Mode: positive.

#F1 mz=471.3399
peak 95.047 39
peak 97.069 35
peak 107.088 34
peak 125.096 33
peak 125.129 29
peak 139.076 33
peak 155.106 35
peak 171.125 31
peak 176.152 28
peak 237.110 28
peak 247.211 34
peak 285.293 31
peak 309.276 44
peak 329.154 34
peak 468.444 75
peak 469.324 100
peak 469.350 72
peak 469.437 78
Formula: undetermined. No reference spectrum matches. tR 445 s.

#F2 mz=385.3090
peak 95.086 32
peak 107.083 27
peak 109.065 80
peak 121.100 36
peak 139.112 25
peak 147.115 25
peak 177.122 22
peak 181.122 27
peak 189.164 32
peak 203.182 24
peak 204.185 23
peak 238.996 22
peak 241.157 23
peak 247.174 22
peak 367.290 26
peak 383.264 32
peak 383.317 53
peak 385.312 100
Best ion formula, uncertain: C26H41O2+. The call may need more than this one scan. tR 446 s.

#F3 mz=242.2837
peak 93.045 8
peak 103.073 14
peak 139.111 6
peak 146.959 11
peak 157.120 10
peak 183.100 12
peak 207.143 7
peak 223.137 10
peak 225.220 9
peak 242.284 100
Best ion formula, uncertain: C16H36N+. tR 448 s.

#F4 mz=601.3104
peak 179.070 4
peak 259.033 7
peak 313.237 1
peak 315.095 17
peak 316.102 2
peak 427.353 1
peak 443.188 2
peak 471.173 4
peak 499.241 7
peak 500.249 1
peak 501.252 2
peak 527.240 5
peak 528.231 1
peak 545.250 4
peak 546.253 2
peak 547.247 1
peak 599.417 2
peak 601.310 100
C28H51NaO10P+; most likely C28H51O10P as [M+Na]+. No structure assigned. Estimated probability 0.79. tR 448 s.
Peak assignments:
- 179.070: C10H11O3+
- 259.033: C8H13NaO6P+
- 427.353: C27H48NaO2+
- 471.173: C20H33NaO9P+
- 527.240: C24H41NaO9P+ (loss of C4H10O)
- 545.250: C24H43NaO10P+ (loss of C4H8)
- 601.310: precursor

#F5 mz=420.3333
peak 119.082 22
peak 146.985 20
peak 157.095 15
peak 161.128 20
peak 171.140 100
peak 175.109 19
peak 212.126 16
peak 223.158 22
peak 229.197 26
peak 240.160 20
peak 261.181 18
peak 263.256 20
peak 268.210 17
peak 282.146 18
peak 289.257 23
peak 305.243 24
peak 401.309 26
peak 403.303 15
Best ion formula, uncertain: C22H46NO6+. This scan alone may not settle the call. Some main peaks are unassigned, so the spectrum may be mixed. tR 449 s.

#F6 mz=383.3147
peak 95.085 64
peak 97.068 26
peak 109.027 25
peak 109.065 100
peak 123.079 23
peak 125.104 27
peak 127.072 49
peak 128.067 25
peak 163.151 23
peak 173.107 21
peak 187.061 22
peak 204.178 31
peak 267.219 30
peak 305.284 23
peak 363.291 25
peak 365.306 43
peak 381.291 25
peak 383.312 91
Best ion formula, uncertain: C23H43O4+. Some main peaks are unassigned, so the spectrum may be mixed. tR 450 s.

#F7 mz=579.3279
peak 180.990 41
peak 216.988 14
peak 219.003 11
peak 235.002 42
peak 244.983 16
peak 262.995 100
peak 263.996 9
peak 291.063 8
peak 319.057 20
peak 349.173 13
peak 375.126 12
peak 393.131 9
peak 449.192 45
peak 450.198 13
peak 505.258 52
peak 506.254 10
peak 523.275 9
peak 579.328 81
Best ion formula, uncertain: C28H52O10P+. Estimated probability 0.67. tR 451 s.
Peak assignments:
- 180.990: C4H6O6P+
- 216.988: C7H6O6P+
- 244.983: C8H6O7P+
- 393.131: C16H26O9P+
- 449.192: C20H34O9P+
- 505.258: C24H42O9P+ (loss of C4H10O)
- 579.328: precursor

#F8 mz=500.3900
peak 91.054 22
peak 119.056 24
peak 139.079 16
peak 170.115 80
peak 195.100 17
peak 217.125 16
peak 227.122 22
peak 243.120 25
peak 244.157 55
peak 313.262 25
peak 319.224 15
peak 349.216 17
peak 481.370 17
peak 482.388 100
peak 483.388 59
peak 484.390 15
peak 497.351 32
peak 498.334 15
Formula: undetermined. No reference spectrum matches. tR 451 s.

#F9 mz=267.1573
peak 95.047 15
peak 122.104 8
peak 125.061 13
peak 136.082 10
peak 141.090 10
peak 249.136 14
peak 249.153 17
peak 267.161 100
Best ion formula, uncertain: C15H23O4+. This scan alone may not settle the call. tR 454 s.

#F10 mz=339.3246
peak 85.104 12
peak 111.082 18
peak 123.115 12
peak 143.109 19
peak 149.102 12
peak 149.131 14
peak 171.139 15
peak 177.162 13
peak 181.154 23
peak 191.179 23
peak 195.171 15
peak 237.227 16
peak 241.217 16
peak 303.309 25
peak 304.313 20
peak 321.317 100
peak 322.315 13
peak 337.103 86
The ion is C22H43O2+. Some main peaks are unassigned, so the spectrum may be mixed. tR 454 s.

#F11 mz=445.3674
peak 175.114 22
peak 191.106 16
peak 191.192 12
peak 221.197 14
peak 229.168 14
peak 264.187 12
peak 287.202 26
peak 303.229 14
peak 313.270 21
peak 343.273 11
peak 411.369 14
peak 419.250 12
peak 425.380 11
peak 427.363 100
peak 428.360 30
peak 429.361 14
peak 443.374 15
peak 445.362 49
Best ion formula, uncertain: C29H49O3+. tR 454 s.

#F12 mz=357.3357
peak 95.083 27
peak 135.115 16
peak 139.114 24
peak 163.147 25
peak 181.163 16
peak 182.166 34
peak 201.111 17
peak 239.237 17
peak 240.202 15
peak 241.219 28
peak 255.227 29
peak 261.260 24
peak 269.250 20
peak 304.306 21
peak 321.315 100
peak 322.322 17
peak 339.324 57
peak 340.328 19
Best ion formula, uncertain: C22H45O3+. Some main peaks are unassigned, so the spectrum may be mixed. tR 456 s.

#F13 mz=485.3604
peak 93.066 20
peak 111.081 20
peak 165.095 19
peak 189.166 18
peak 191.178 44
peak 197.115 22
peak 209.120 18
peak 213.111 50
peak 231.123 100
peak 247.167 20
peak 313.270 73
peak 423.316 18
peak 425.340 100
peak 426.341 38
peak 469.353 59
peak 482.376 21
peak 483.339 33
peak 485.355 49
Best ion formula, uncertain: C31H49O4+. Some main peaks are unassigned, so the spectrum may be mixed. tR 458 s.

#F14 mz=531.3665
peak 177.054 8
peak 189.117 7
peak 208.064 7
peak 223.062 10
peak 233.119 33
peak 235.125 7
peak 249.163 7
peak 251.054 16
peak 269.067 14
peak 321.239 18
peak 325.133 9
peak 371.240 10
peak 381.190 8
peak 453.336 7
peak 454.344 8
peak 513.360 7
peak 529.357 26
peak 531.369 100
Best ion formula, uncertain: C32H51O6+. tR 460 s.

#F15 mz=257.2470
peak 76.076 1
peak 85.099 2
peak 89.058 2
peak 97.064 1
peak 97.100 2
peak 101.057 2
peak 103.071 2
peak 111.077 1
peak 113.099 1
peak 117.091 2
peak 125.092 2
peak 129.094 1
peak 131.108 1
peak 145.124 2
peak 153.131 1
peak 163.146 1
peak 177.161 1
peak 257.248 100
The ion is C16H33O2+. tR 460 s.

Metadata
Instrument: maXis
Run type: blank
Project: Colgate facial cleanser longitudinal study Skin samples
